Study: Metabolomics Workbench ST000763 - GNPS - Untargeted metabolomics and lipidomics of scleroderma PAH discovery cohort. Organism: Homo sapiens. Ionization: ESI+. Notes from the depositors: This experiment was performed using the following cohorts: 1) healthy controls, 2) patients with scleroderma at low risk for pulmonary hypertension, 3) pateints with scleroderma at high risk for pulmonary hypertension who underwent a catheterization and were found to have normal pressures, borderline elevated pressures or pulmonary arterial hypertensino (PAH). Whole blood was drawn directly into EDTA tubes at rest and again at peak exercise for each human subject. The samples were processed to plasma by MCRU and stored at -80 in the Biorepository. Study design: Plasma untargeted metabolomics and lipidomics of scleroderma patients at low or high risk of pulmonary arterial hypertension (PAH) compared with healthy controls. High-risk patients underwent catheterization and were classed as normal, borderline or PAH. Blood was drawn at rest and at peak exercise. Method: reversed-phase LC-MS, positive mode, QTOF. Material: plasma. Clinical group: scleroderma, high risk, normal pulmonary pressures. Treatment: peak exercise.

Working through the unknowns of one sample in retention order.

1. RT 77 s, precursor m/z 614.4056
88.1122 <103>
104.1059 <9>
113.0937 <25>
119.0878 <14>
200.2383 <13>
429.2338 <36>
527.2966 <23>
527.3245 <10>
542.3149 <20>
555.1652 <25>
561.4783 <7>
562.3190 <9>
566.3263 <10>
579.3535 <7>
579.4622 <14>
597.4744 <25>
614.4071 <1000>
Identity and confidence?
Fragments with one fitting formula: 104.1059 C5H14NO+, 88.1122 C5H14N+.

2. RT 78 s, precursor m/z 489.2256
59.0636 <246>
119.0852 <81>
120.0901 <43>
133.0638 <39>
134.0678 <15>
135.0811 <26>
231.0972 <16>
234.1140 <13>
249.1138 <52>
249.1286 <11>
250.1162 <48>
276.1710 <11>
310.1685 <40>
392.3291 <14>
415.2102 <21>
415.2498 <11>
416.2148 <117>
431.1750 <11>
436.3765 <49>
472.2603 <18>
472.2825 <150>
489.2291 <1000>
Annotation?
Fragments with one fitting formula: 135.0811 C9H11O+, 119.0852 C9H11+.

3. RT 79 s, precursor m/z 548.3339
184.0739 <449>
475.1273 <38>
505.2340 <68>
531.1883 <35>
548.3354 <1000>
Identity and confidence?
Ion formula probably C27H51NO8P+.
Peak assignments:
m/z 184.0739 C5H15NO4P+
m/z 548.3354 C27H51NO8P+ (precursor)

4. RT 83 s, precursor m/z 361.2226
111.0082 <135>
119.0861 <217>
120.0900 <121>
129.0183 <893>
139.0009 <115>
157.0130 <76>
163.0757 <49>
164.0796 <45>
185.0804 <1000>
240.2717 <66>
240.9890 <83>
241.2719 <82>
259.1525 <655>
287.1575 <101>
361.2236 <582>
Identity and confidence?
[M+H]+ of C18H32O7, probably Tributyl citrate, CCCCOC(=O)CC(O)(CC(=O)OCCCC)C(=O)OCCCC.
Peak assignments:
m/z 111.0082 C5H3O3+
m/z 119.0861 C9H11+
m/z 129.0183 C5H5O4+
m/z 157.0130 C6H5O5+
m/z 163.0757 C10H11O2+ (loss of C8H22O5)
m/z 185.0804 C9H13O4+ (loss of C9H20O3)
m/z 259.1525 C13H23O5+ (loss of C5H10O2)
m/z 361.2236 C18H33O7+ (precursor)
Ranked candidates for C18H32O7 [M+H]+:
Tributyl citrate, CCCCOC(=O)CC(O)(CC(=O)OCCCC)C(=O)OCCCC 86%
something else 14%

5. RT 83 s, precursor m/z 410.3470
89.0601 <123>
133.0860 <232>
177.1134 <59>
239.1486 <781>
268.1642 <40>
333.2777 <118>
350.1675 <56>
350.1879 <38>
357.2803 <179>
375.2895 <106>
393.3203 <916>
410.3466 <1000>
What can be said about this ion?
[M+NH4]+ of C21H44O6; a weak lead is 2-[2-[2-[2-(2-undecoxyethoxy)ethoxy]ethoxy]ethoxy]ethanol, CCCCCCCCCCCOCCOCCOCCOCCOCCO or something close to it. Class: Organooxygen compounds.
Peak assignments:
m/z 239.1486 C10H23O6+ (loss of C11H25N)
m/z 393.3203 C21H45O6+ (loss of NH3)
m/z 410.3466 C21H48NO6+ (precursor)
Ranked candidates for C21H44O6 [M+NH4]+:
2-[2-[2-[2-(2-undecoxyethoxy)ethoxy]ethoxy]ethoxy]ethanol, CCCCCCCCCCCOCCOCCOCCOCCOCCO 52%
CCCCCCCCCC(C)OCCOCCOCCOCCOCCO 6%
CCCCCCCC(C)CCOCCOCCOCCOCCOCCO 5%
CCCCCCCCC(C)COCCOCCOCCOCCOCCO 5%
something else 32%

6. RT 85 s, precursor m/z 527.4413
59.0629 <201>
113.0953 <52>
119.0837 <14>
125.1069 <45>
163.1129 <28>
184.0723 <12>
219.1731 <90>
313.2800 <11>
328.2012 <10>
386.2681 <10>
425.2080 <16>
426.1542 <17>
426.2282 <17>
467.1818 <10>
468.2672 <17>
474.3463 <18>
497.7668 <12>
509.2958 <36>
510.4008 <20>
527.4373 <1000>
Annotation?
Fragments with one fitting formula: 163.1129 C11H15O+, 125.1069 C7H13N2+.

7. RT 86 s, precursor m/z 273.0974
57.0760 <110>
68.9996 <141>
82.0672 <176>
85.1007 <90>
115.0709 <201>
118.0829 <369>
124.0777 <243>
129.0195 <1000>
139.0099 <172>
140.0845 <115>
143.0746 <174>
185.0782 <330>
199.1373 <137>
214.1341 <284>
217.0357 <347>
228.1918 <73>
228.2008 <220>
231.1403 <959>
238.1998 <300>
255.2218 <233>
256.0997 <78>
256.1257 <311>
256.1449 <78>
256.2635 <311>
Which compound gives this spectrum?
Ion formula probably C12H17O7+. A better scan would help confirm this.

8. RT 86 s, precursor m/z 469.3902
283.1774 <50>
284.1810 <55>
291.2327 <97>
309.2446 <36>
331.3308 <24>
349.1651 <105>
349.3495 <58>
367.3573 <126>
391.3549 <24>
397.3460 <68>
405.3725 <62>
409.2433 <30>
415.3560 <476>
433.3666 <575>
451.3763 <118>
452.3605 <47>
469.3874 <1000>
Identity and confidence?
Ion C28H53O5+, likely [M+H]+ of C28H52O5; structure open.
Peak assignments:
m/z 309.2446 C19H33O3+ (loss of C9H20O2)
m/z 367.3573 C24H47O2+ (loss of C4H6O3)
m/z 391.3549 C26H47O2+ (loss of C2H6O3)
m/z 397.3460 C28H45O+ (loss of H8O4)
m/z 405.3725 C27H49O2+ (loss of CH2O2 + H2O)
m/z 415.3560 C28H47O2+ (loss of 3 H2O)
m/z 433.3666 C28H49O3+ (loss of 2 H2O)
m/z 451.3763 C28H51O4+ (loss of H2O)
m/z 469.3874 C28H53O5+ (precursor)

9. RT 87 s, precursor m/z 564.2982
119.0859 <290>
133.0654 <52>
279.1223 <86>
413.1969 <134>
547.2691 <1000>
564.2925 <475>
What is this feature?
Ion formula probably C33H42NO7+.
Peak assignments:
m/z 119.0859 C9H11+
m/z 133.0654 C9H9O+
m/z 279.1223 C15H19O5+
m/z 413.1969 C24H29O6+ (loss of C9H13NO)
m/z 547.2691 C33H39O7+ (loss of NH3)
m/z 564.2925 C33H42NO7+ (precursor)

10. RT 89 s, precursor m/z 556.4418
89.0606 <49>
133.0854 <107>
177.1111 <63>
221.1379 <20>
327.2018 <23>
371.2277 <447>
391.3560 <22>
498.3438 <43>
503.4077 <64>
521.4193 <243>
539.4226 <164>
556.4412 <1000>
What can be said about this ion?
[M+NH4]+ of C28H58O9; a weak lead is Octaethylene glycol monododecyl ether, CCCCCCCCCCCCOCCOCCOCCOCCOCCOCCOCCOCCO or something close to it.
Peak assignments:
m/z 89.0606 C4H9O2+
m/z 133.0854 C6H13O3+
m/z 177.1111 C8H17O4+
m/z 221.1379 C10H21O5+
m/z 327.2018 C14H31O8+
m/z 371.2277 C16H35O9+ (loss of C12H27N)
m/z 391.3560 C26H47O2+ (loss of C2H15NO7)
m/z 556.4412 C28H62NO9+ (precursor)
Ranked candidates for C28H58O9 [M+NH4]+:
Octaethylene glycol monododecyl ether, CCCCCCCCCCCCOCCOCCOCCOCCOCCOCCOCCOCCO 60%
CCCCCCCCCCC(C)OCCOCCOCCOCCOCCOCCOCCOCCO (in silico) 3%
something else 37%

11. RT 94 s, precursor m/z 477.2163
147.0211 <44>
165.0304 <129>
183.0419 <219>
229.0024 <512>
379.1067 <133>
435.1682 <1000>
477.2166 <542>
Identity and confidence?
Ion formula probably C22H39O7P2+.
Peak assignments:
m/z 147.0211 C5H8O3P+
m/z 165.0304 C5H10O4P+
m/z 229.0024 C5H11O6P2+
m/z 379.1067 C15H25O7P2+ (loss of C7H14)
m/z 435.1682 C19H33O7P2+ (loss of C3H6)
m/z 477.2166 C22H39O7P2+ (precursor)

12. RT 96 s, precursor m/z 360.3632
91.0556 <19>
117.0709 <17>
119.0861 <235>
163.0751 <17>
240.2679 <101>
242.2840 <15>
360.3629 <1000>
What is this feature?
[M]+ of C25H46N; a weak lead is (4-ethylphenyl)methyl-dimethyl-tetradecylazanium, CCCCCCCCCCCCCC[N+](C)(C)Cc1ccc(CC)cc1 or something close to it. Class: Benzene and substituted derivatives.
Peak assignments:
m/z 117.0709 C9H9+
m/z 119.0861 C9H11+
m/z 240.2679 C16H34N+ (loss of C9H12)
m/z 242.2840 C16H36N+ (loss of C9H10)
m/z 360.3629 C25H46N+ (precursor)
Ranked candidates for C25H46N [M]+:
(4-ethylphenyl)methyl-dimethyl-tetradecylazanium, CCCCCCCCCCCCCC[N+](C)(C)Cc1ccc(CC)cc1 62%
something else 38%

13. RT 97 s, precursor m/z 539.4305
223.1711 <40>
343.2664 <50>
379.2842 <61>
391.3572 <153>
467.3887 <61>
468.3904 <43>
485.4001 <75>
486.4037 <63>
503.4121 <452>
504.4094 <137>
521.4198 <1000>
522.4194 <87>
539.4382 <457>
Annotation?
Ion C32H59O6+, likely [M+H]+ of C32H58O6; structure open.
Peak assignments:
m/z 379.2842 C23H39O4+ (loss of C9H20O2)
m/z 391.3572 C26H47O2+ (loss of C6H12O4)
m/z 467.3887 C32H51O2+ (loss of H8O4)
m/z 485.4001 C32H53O3+ (loss of 3 H2O)
m/z 503.4121 C32H55O4+ (loss of 2 H2O)
m/z 521.4198 C32H57O5+ (loss of H2O)
Ranked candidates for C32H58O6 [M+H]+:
13,20-dioxodotriacontanedioic acid, O=C(O)CCCCCCCCCCCC(=O)CCCCCCC(=O)CCCCCCCCCCCC(=O)O 11%
something else 89%

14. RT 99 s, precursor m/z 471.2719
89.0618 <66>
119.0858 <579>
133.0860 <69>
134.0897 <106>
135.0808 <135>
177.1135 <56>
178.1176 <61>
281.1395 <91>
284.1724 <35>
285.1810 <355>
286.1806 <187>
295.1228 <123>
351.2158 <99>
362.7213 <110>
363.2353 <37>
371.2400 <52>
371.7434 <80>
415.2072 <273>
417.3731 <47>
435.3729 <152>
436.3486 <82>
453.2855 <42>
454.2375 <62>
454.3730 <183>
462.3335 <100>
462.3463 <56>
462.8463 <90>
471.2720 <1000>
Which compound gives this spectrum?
Ion formula probably C26H40NaO6+.
Peak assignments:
m/z 119.0858 C9H11+
m/z 135.0808 C9H11O+
m/z 281.1395 C15H21O5+ (loss of C11H19NaO)
m/z 285.1810 C17H26NaO2+ (loss of C9H14O4)
m/z 371.2400 C18H36NaO6+ (loss of C8H4)
m/z 415.2072 C22H32NaO6+ (loss of C4H8)
m/z 471.2720 C26H40NaO6+ (precursor)

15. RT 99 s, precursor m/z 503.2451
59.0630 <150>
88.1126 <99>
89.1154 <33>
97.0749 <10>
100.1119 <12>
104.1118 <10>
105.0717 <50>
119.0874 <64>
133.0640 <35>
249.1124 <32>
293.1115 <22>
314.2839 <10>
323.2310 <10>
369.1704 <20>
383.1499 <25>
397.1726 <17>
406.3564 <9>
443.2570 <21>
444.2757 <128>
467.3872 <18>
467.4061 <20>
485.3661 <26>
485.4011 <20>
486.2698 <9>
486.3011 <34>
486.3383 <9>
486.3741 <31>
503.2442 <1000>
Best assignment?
Fragments with one fitting formula: 100.1119 C6H14N+, 88.1126 C5H14N+.

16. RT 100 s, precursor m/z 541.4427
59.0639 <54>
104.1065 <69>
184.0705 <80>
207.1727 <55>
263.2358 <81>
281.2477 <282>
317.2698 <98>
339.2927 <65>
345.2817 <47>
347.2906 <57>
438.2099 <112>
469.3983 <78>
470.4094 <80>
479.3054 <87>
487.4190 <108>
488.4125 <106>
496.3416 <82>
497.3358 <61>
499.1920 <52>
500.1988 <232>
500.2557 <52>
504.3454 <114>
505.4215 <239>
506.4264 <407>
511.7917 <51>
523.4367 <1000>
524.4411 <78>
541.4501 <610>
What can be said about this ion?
Ion formula probably C32H61O6+. A better scan would help confirm this.

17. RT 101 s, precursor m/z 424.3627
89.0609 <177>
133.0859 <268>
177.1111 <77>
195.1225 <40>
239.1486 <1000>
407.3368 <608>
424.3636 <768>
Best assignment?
[M+NH4]+ of C22H46O6; probably Laureth-5, CCCCCCCCCCCCOCCOCCOCCOCCOCCO or a near isomer.
Peak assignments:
m/z 195.1225 C8H19O5+
m/z 239.1486 C10H23O6+ (loss of C12H27N)
m/z 407.3368 C22H47O6+ (loss of NH3)
m/z 424.3636 C22H50NO6+ (precursor)
Ranked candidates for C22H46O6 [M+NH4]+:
Laureth-5, CCCCCCCCCCCCOCCOCCOCCOCCOCCO 78%
CCCCCCCCCCC(C)OCCOCCOCCOCCOCCO 4%
something else 18%

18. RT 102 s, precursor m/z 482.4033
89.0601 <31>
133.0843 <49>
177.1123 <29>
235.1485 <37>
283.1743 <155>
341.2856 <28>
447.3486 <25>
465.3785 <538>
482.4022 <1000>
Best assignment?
Ion C25H56NO7+, likely [M+NH4]+ of C25H52O7; structure open. Class: Organooxygen compounds.
Peak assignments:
m/z 283.1743 C12H27O7+ (loss of C13H29N)
m/z 465.3785 C25H53O7+ (loss of NH3)
m/z 482.4022 C25H56NO7+ (precursor)
Ranked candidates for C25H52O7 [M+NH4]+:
CCCCCCCCCCCCCOCCOCCOCCOCCOCCOCCO 33%
CC(C)CCCCCCCCCCOCCOCCOCCOCCOCCOCCO 15%
something else 52%

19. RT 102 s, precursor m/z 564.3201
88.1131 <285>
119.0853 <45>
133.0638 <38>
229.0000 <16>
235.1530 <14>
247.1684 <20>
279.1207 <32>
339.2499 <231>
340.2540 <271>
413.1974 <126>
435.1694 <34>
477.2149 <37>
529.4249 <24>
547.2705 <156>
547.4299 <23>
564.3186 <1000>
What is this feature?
Fragments with one fitting formula: 119.0853 C9H11+, 88.1131 C5H14N+.
